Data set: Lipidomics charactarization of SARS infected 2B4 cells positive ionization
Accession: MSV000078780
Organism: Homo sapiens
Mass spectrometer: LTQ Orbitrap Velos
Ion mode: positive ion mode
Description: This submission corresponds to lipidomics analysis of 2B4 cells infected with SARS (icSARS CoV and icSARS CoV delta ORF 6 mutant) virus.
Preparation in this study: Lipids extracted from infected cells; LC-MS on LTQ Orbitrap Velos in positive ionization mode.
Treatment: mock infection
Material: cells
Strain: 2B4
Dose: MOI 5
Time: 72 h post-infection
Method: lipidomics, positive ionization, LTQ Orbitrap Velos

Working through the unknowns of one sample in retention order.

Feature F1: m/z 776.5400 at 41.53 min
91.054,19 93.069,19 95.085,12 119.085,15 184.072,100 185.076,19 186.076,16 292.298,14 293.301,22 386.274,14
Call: Low-mass fragments fit 119.085 C9H11+, 95.085 C7H11+, 93.069 C7H9+, 91.054 C7H7+. No confident formula. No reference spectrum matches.

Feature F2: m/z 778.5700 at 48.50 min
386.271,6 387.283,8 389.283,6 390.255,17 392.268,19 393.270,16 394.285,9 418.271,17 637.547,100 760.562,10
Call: Ion formula probably C45H81NO7P+. A better scan would help confirm this.

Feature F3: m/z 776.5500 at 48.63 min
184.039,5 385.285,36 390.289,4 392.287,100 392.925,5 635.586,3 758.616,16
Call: Ion formula probably C45H79NO7P+.
Fragment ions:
184.039: C11H6NO2+
392.287: C24H40O4+•

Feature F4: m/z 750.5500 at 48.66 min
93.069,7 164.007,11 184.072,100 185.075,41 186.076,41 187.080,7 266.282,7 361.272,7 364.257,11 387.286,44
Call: Low-mass fragments fit 93.069 C7H9+. No confident formula. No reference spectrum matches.

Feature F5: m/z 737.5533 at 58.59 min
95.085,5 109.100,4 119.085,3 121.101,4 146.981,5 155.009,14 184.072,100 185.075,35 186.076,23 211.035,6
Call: Likely the lipid SM 37:5;O2 (C42H77N2O6P, [M+H]+).
Fragment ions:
95.085: C7H11+
121.101: C9H13+
155.009: C3H8O5P+
184.072: C5H15NO4P+
211.035: C6H12O6P+

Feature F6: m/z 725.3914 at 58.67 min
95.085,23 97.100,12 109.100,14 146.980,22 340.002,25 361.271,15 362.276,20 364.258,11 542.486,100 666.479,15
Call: Low-mass fragments fit 109.100 C8H13+, 97.100 C7H13+, 95.085 C7H11+. No confident formula. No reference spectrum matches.

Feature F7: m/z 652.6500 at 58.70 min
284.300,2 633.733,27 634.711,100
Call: Likely inorganic or metal-containing ion.

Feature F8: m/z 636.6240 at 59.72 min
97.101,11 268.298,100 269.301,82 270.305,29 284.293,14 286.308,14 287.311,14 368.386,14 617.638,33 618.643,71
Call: The ion is C41H82NO3+.

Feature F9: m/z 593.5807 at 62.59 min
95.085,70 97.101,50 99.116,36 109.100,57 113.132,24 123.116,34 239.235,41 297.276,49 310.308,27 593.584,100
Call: Low-mass fragments fit 123.116 C9H15+, 113.132 C8H17+, 109.100 C8H13+, 99.116 C7H15+, 97.101 C7H13+, 95.085 C7H11+. No confident formula. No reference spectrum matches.

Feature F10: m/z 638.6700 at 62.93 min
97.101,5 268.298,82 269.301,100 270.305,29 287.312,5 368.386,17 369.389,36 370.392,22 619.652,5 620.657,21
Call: Likely inorganic or metal-containing ion. A better scan would help confirm this.

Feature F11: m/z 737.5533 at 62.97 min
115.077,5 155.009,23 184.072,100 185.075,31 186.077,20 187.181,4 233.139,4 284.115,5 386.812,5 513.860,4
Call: Likely the lipid SM 37:5;O2 (C42H77N2O6P, [M+H]+).
Fragment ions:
155.009: C3H8O5P+
184.072: C5H15NO4P+

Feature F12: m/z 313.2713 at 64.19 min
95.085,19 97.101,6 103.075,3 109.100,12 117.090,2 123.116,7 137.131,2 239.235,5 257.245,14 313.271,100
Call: Likely the lipid MG 16:0 (C19H38O4, [M+H-H2O]+).
Fragment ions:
95.085: C7H11+
97.101: C7H13+
103.075: C5H11O2+
109.100: C8H13+
117.090: C6H13O2+
123.116: C9H15+
137.131: C10H17+
239.235: C16H31O+ (C3H6O2 lost)
257.245: C16H33O2+ (C3H4O lost)
313.271: C19H37O3+ precursor

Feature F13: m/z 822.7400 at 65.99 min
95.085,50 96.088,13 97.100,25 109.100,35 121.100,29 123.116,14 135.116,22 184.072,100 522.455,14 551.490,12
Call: Low-mass fragments fit 135.116 C10H15+, 123.116 C9H15+, 121.100 C9H13+, 109.100 C8H13+, 97.100 C7H13+, 95.085 C7H11+. No confident formula. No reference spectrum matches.

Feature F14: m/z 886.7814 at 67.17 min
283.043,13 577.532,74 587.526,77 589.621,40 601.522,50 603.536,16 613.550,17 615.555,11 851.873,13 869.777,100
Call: Ion formula probably C56H104NO6+. Class: Glycerolipids.
Fragment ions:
587.526: C38H69NO3+•
589.621: C41H81O+
613.550: C41H73O3+
869.777: C56H103NO5+•

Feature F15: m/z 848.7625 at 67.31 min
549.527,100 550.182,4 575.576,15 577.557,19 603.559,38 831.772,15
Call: The ion is C53H102NO6+. A better scan would help confirm this.

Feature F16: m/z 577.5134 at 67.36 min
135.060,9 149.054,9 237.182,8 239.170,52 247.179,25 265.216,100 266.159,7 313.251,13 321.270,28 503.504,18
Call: The ion is C37H69O4+. A better scan would help confirm this.

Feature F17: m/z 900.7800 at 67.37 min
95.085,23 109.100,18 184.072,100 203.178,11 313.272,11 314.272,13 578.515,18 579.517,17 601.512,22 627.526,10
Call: Low-mass fragments fit 109.100 C8H13+, 95.085 C7H11+. No confident formula. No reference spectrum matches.

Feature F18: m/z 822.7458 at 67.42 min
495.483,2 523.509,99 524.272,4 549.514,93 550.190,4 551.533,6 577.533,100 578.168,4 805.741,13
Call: The ion is C51H100NO6+. A better scan would help confirm this.

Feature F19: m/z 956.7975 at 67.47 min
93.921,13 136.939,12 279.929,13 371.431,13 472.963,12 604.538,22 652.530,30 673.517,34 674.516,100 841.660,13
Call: Ion formula probably C63H106NO5+. A better scan would help confirm this.

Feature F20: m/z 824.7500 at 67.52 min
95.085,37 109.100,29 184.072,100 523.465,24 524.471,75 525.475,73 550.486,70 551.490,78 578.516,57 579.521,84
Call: Low-mass fragments fit 109.100 C8H13+, 95.085 C7H11+. No confident formula. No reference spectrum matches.

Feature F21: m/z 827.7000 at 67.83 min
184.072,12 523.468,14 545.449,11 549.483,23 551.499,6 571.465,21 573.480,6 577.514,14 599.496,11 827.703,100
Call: No confident formula. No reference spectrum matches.

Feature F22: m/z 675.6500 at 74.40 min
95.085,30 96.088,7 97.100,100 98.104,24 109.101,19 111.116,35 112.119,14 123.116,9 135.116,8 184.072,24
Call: Low-mass fragments fit 135.116 C10H15+, 123.116 C9H15+, 111.116 C8H15+, 109.101 C8H13+, 97.100 C7H13+, 95.085 C7H11+. Tentative formulas, best first: C47H83N2+, score 0.16. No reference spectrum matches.

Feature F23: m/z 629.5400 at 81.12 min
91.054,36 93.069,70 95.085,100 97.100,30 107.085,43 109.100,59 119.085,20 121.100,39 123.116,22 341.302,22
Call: Low-mass fragments fit 123.116 C9H15+, 121.100 C9H13+, 119.085 C9H11+, 109.100 C8H13+, 107.085 C8H11+, 97.100 C7H13+, 95.085 C7H11+, 93.069 C7H9+, 91.054 C7H7+. Tentative formulas, best first: C36H73N2O6+, score 0.30. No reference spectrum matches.
